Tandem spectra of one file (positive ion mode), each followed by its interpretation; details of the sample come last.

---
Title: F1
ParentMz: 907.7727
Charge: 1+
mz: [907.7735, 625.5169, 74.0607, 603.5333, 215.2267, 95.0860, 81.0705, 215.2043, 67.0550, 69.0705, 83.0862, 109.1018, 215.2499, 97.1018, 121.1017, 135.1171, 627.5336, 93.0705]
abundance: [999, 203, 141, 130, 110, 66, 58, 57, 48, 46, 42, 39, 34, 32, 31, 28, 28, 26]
label: ["C57H104NaO6+ (precursor)", "C39H70NaO4+", null, "C37H72NaO4+", null, "C7H11+", "C6H9+", null, "C5H7+", "C5H9+", "C6H11+", "C8H13+", null, "C7H13+", "C9H13+", "C10H15+", "C39H72NaO4+", "C7H9+"]
-> Likely formula C57H104O6 ([M+Na]+, ion C57H104NaO6+). RT = 915 s

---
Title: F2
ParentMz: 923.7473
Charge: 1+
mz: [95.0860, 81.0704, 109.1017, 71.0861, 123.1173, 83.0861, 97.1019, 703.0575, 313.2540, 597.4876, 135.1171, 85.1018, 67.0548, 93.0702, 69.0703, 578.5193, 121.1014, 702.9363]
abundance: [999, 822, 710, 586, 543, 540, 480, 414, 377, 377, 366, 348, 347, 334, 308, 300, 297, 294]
label: ["C7H11+", "C6H9+", "C8H13+", "C5H11+", "C9H15+", "C6H11+", "C7H13+", null, "C22H33O+", null, "C10H15+", "C6H13+", "C5H7+", "C7H9+", "C5H9+", "C39H71K+•", "C9H13+", null]
-> Tentative composition C57H104KO6+. RT = 915 s

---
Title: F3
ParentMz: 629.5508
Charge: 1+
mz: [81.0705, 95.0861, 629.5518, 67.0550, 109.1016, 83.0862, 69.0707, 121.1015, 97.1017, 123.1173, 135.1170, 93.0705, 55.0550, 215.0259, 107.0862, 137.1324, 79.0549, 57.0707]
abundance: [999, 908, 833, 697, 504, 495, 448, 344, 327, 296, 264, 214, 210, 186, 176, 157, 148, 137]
label: ["C6H9+", "C7H11+", "C41H73O4+ (precursor)", "C5H7+", "C8H13+", "C6H11+", "C5H9+", "C9H13+", "C7H13+", "C9H15+", "C10H15+", "C7H9+", "C4H7+", null, "C8H11+", "C10H17+", "C6H7+", "C4H9+"]
-> Tentative composition C41H73O4+. RT = 916 s

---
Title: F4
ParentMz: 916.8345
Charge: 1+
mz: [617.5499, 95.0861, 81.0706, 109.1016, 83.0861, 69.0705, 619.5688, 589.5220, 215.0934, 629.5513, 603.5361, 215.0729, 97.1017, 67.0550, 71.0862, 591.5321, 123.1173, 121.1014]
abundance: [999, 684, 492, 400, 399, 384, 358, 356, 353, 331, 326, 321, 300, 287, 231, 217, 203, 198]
label: [null, "C7H11+", "C6H9+", "C8H13+", "C6H11+", "C5H9+", "C40H75O4+", "C38H69O4+", null, "C41H73O4+", "C39H71O4+", null, "C7H13+", "C5H7+", "C5H11+", null, "C9H15+", "C9H13+"]
-> Ion formula C58H110NO6+; adduct and structure open. RT = 923 s

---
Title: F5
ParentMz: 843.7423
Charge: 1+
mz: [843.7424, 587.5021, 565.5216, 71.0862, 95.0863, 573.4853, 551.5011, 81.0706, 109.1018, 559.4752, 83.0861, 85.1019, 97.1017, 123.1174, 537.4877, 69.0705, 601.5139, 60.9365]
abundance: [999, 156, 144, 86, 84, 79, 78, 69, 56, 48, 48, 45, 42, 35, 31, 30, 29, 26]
label: ["C52H100NaO6+ (precursor)", "C36H68NaO4+", "C36H69O4+", "C5H11+", "C7H11+", "C35H66NaO4+", "C33H68NaO4+", "C6H9+", "C8H13+", null, "C6H11+", "C6H13+", "C7H13+", "C9H15+", null, "C5H9+", null, null]
-> Tentative composition C52H100NaO6+. RT = 925 s

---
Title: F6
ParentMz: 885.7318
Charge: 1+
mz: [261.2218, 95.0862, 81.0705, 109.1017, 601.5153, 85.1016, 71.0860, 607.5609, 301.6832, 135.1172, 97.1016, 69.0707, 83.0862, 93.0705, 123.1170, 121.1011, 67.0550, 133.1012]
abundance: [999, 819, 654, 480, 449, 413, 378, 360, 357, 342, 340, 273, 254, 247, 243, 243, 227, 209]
label: ["C18H29O+", "C7H11+", "C6H9+", "C8H13+", null, "C6H13+", "C5H11+", "C41H76K+", null, "C10H15+", "C7H13+", "C5H9+", "C6H11+", "C7H9+", "C9H15+", "C9H13+", "C5H7+", "C10H13+"]
-> Tentative composition C54H102KO6+. RT = 927 s

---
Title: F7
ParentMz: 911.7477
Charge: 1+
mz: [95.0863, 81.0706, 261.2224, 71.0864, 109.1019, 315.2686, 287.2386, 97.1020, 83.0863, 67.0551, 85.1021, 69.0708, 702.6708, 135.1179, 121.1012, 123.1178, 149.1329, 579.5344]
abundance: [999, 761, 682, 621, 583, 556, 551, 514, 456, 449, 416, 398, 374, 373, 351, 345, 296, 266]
label: ["C7H11+", "C6H9+", "C18H29O+", "C5H11+", "C8H13+", "C22H35O+", "C20H31O+", "C7H13+", "C6H11+", "C5H7+", "C6H13+", "C5H9+", null, "C10H15+", "C9H13+", "C9H15+", "C11H17+", "C37H71O4+"]
-> Tentative composition C56H104KO6+. RT = 927 s

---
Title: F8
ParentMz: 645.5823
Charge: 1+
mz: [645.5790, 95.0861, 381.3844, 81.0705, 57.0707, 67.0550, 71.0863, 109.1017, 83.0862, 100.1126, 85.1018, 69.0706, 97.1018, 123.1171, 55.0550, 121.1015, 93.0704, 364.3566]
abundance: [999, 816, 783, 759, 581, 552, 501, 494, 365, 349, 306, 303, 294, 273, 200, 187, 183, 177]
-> Fragments with one fitting formula: 123.1171 C9H15+, 121.1015 C9H13+, 109.1017 C8H13+, 100.1126 C6H14N+, 97.1018 C7H13+, 95.0861 C7H11+, 93.0704 C7H9+, 85.1018 C6H13+, 83.0862 C6H11+, 81.0705 C6H9+, 71.0863 C5H11+, 69.0706 C5H9+, 67.0550 C5H7+, 57.0707 C4H9+, 55.0550 C4H7+. Formula: undetermined. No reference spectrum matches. RT = 931 s

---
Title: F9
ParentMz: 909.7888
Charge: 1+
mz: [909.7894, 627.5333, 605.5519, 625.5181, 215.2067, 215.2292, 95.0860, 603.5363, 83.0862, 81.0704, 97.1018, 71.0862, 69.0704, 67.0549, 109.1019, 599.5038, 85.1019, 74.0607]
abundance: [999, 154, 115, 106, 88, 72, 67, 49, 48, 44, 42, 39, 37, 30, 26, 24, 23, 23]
label: ["C57H106NaO6+ (precursor)", "C39H72NaO4+", null, "C39H70NaO4+", null, null, "C7H11+", null, "C6H11+", "C6H9+", "C7H13+", "C5H11+", "C5H9+", "C5H7+", "C8H13+", null, "C6H13+", null]
-> Tentative composition C57H106NaO6+. RT = 939 s

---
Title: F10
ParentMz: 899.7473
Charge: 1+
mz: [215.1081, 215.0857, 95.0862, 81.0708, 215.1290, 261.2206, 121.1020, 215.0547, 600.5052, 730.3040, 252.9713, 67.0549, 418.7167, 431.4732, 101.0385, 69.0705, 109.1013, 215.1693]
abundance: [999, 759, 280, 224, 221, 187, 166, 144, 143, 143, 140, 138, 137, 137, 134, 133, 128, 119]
label: ["C14H15O2+", null, "C7H11+", "C6H9+", "C11H19O4+", null, "C9H13+", null, null, null, null, "C5H7+", null, null, "C8H5+", "C5H9+", "C8H13+", null]
-> Tentative composition C55H104KO6+. RT = 939 s

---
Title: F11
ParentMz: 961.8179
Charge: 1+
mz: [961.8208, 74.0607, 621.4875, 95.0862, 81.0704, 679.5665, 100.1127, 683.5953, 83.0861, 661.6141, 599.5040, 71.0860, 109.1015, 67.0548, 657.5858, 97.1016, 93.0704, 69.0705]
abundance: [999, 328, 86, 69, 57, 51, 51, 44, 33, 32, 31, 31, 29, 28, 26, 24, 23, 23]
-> Ion formula C61H110NaO6+; adduct and structure open. Another ion of the same compound would help confirm this. RT = 944 s

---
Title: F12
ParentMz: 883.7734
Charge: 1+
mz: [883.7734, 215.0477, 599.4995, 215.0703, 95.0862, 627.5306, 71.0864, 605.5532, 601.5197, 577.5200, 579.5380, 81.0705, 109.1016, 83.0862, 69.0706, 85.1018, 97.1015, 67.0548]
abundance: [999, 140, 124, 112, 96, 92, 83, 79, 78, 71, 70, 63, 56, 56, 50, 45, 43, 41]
label: ["C55H104NaO6+ (precursor)", null, null, null, "C7H11+", null, "C5H11+", "C39H73O4+", null, null, "C37H71O4+", "C6H9+", "C8H13+", "C6H11+", "C5H9+", "C6H13+", "C7H13+", "C5H7+"]
-> Ion formula C55H104NaO6+; adduct and structure open. Likely class: Glycerolipids. Another ion of the same compound would help confirm this. RT = 945 s

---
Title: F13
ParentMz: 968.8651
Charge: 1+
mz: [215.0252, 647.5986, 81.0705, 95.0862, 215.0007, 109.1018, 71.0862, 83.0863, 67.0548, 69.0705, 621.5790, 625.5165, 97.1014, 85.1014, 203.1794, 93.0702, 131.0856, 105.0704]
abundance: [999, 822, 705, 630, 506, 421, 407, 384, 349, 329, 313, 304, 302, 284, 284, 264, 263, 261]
label: [null, "C42H79O4+", "C6H9+", "C7H11+", null, "C8H13+", "C5H11+", "C6H11+", "C5H7+", "C5H9+", null, null, "C7H13+", "C6H13+", "C15H23+", "C7H9+", "C10H11+", "C8H9+"]
-> Ion formula C62H114NO6+; adduct and structure open. RT = 945 s

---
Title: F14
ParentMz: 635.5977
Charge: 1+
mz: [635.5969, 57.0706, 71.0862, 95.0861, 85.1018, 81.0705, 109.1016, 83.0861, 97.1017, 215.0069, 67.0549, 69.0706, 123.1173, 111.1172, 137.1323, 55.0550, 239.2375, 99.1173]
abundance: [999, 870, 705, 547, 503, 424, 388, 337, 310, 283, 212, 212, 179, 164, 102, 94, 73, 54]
label: ["C41H79O4+ (precursor)", "C4H9+", "C5H11+", "C7H11+", "C6H13+", "C6H9+", "C8H13+", "C6H11+", "C7H13+", null, "C5H7+", "C5H9+", "C9H15+", "C8H15+", "C10H17+", "C4H7+", "C16H31O+", "C7H15+"]
-> Tentative composition C41H79O4+. Likely class: Glycerolipids. RT = 945 s

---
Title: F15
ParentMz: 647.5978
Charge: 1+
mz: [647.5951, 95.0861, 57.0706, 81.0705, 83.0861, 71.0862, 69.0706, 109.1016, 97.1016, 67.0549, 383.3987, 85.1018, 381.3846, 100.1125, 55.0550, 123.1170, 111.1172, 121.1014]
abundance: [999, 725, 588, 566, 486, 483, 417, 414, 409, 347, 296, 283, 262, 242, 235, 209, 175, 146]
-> Fragments with one fitting formula: 123.1170 C9H15+, 121.1014 C9H13+, 111.1172 C8H15+, 109.1016 C8H13+, 100.1125 C6H14N+, 97.1016 C7H13+, 95.0861 C7H11+, 85.1018 C6H13+, 83.0861 C6H11+, 81.0705 C6H9+, 71.0862 C5H11+, 69.0706 C5H9+, 67.0549 C5H7+, 57.0706 C4H9+, 55.0550 C4H7+. Formula: undetermined. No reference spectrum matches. RT = 949 s

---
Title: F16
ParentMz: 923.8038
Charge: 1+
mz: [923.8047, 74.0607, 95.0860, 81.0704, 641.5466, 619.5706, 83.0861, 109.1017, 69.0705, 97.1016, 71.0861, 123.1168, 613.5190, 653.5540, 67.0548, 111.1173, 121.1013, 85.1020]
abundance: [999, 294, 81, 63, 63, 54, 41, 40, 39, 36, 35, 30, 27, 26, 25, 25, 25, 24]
label: ["C58H108NaO6+ (precursor)", null, "C7H11+", "C6H9+", null, "C40H75O4+", "C6H11+", "C8H13+", "C5H9+", "C7H13+", "C5H11+", "C9H15+", null, null, "C5H7+", "C8H15+", "C9H13+", "C6H13+"]
-> Tentative composition C58H108NaO6+. A better scan would help confirm this. RT = 949 s

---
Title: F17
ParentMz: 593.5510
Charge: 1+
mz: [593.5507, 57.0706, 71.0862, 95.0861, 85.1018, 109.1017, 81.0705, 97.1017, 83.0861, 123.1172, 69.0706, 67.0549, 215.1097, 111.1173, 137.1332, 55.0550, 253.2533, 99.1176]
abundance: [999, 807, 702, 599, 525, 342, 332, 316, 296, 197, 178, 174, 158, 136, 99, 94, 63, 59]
label: ["C38H73O4+ (precursor)", "C4H9+", "C5H11+", "C7H11+", "C6H13+", "C8H13+", "C6H9+", "C7H13+", "C6H11+", "C9H15+", "C5H9+", "C5H7+", null, "C8H15+", "C10H17+", "C4H7+", "C17H33O+", "C7H15+"]
-> Tentative composition C38H73O4+. RT = 952 s

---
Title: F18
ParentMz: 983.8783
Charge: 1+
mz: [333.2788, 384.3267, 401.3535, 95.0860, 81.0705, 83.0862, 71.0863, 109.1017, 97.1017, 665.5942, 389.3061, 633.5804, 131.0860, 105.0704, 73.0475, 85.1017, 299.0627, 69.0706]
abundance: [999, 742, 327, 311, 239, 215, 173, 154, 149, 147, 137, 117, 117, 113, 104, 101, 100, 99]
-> Fragments with one fitting formula: 131.0860 C10H11+, 109.1017 C8H13+, 105.0704 C8H9+, 97.1017 C7H13+, 95.0860 C7H11+, 85.1017 C6H13+, 83.0862 C6H11+, 81.0705 C6H9+, 71.0863 C5H11+, 69.0706 C5H9+. Formula: undetermined. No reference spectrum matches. RT = 953 s

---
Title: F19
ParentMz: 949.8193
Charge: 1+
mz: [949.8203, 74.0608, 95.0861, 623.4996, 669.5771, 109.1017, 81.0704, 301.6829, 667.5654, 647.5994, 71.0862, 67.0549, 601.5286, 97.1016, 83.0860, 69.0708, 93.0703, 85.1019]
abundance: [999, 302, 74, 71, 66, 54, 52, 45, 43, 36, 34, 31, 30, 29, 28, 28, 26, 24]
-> Ion formula C60H110NaO6+; adduct and structure open. Another ion of the same compound would help confirm this. RT = 953 s

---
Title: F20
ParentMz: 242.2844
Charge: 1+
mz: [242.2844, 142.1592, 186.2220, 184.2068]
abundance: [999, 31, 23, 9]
label: ["C16H36N+ (precursor)", "C9H20N+", "C12H28N+ (loss of C4H8)", "C12H26N+ (loss of C4H10)"]
-> Likely Tetrabutylammonium, CCCC[N+](CCCC)(CCCC)CCCC or a close isomer (C16H36N, [M]+). Likely class: Organonitrogen compounds. RT = 955 s.
Possible structures for C16H36N [M]+ (probability): Tetrabutylammonium, CCCC[N+](CCCC)(CCCC)CCCC: 0.48; other: 0.52

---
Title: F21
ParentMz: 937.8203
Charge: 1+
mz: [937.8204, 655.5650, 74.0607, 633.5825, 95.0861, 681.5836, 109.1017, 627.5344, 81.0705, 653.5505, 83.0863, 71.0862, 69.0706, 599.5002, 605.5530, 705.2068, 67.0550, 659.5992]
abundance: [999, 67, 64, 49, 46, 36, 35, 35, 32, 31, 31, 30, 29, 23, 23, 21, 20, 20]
label: ["C59H110NaO6+ (precursor)", "C41H76NaO4+", null, null, "C7H11+", "C43H78NaO4+", "C8H13+", null, "C6H9+", "C41H74NaO4+", "C6H11+", "C5H11+", "C5H9+", null, null, null, "C5H7+", null]
-> Tentative composition C59H110NaO6+. RT = 961 s

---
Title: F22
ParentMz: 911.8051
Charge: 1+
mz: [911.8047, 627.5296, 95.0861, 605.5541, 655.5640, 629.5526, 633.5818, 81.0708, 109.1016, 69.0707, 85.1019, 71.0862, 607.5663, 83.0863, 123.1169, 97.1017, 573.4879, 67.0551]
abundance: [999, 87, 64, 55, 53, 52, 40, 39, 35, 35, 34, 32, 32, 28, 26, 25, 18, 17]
label: ["C57H108NaO6+ (precursor)", null, "C7H11+", "C39H73O4+", "C41H76NaO4+", null, null, "C6H9+", "C8H13+", "C5H9+", "C6H13+", "C5H11+", null, "C6H11+", "C9H15+", "C7H13+", null, "C5H7+"]
-> Tentative composition C57H108NaO6+. RT = 961 s

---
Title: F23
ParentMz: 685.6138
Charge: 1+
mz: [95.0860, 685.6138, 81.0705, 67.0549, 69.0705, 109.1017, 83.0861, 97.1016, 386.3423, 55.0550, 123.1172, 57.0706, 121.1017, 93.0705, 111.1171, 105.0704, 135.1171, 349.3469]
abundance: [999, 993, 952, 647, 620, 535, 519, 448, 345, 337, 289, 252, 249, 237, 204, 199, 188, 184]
label: ["C7H11+", "C45H81O4+ (precursor)", "C6H9+", "C5H7+", "C5H9+", "C8H13+", "C6H11+", "C7H13+", null, "C4H7+", "C9H15+", "C4H9+", "C9H13+", "C7H9+", "C8H15+", "C8H9+", "C10H15+", "C24H45O+"]
-> Likely formula C45H82O5 ([M+H-H2O]+, ion C45H81O4+). RT = 963 s

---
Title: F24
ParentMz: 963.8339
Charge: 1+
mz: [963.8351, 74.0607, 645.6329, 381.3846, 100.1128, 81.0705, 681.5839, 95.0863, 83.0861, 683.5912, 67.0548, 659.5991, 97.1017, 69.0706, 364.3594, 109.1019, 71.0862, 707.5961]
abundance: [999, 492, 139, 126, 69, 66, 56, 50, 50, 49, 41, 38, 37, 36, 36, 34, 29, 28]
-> Ion formula C61H112NaO6+; adduct and structure open. Another ion of the same compound would help confirm this. RT = 963 s

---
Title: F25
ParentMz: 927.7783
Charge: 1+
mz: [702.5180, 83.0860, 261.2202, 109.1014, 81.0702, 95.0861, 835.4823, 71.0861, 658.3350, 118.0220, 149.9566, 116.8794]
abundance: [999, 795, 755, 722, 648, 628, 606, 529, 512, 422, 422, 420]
label: [null, "C6H11+", null, "C8H13+", "C6H9+", "C7H11+", null, "C5H11+", null, null, null, null]
-> Ion formula C57H108KO6+; adduct and structure open. Another ion of the same compound would help confirm this. RT = 964 s

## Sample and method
Organism: Danio rerio
Instrument: Thermo Q Exactive HF-X Orbitrap
Preparation in this study: Whole zebrafish (4 weeks) homogenized in MTBE/methanol/water; upper phase dried, reconstituted in IPA. Reversed-phase C18 UPLC, Q Exactive, positive/negative switching, data-dependent MS/MS; LipidSearch.
Genotype: wild type
Method: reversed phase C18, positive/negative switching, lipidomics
Time: 4 weeks
Material: muscle
Sample: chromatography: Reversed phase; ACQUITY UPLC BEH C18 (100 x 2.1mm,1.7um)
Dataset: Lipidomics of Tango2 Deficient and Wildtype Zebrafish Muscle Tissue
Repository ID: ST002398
